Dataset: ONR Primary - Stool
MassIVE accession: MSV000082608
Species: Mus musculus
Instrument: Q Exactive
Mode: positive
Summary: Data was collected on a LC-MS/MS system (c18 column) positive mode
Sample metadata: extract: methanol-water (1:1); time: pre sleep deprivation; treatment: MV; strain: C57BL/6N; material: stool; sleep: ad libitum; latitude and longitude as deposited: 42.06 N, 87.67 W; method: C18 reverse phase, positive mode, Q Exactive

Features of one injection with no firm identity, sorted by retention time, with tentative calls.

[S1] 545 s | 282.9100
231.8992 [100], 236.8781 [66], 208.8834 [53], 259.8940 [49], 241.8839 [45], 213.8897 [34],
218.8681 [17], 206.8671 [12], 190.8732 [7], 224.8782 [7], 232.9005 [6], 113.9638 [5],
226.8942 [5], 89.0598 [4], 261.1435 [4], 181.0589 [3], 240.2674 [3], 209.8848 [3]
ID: Reads as inorganic or metal-containing ion. Estimated probability 0.80.

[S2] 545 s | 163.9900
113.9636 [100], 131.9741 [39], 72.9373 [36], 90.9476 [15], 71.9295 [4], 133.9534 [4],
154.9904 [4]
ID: Reads as inorganic or metal-containing ion. Estimated probability 0.80.

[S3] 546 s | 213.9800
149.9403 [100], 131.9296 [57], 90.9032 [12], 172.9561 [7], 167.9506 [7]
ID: Reads as inorganic or metal-containing ion. Estimated probability 0.80.

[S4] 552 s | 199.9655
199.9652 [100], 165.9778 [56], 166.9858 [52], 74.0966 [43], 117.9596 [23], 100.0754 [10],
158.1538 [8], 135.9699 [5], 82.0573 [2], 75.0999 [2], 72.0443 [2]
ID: Mass differences fit H2S to 165.9778. Tentatively 2-(disulfanyl)-1,3-benzothiazole, SSc1nc2ccccc2s1 (C7H5NS3, [M+H]+). Estimated probability 0.60.
Possible structures for C7H5NS3 [M+H]+ (probability): 2-(disulfanyl)-1,3-benzothiazole, SSc1nc2ccccc2s1, p=0.60 | something else, p=0.40

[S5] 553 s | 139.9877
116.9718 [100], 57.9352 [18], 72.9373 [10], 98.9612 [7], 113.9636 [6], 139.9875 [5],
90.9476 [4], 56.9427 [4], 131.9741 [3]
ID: Probably not a sample metabolite as such: nickel adduct ion, NiC4H6N2+. Estimated probability 0.60.

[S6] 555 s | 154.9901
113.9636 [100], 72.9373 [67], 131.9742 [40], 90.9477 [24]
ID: Reads as inorganic or metal-containing ion. Estimated probability 0.80.

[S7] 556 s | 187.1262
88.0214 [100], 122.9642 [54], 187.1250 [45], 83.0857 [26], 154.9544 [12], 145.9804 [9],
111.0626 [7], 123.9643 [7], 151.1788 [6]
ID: Ion formula probably C9H19N2S+. The call may need more than this one scan. Estimated probability 0.71.
Possible structures for C9H18N2S [M+H]+ (probability): 3-cyclohexyl-1,1-dimethylthiourea, CN(C)C(=S)NC1CCCCC1, p=0.38 | something else, p=0.62

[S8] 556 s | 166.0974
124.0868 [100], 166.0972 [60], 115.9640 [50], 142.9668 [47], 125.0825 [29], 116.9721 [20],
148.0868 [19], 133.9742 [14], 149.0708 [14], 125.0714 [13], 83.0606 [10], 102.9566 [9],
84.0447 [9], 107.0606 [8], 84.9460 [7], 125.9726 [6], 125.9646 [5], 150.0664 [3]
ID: Mass differences fit NH3 to 149.0708, H2O to 148.0868, C2H2O to 124.0868. Peaks explained: 148.0868 C8H10N3+, 124.0868 C6H10N3+. Ion C8H12N3O+, likely [M+H]+ of C8H11N3O; structure open. Estimated probability 0.81.
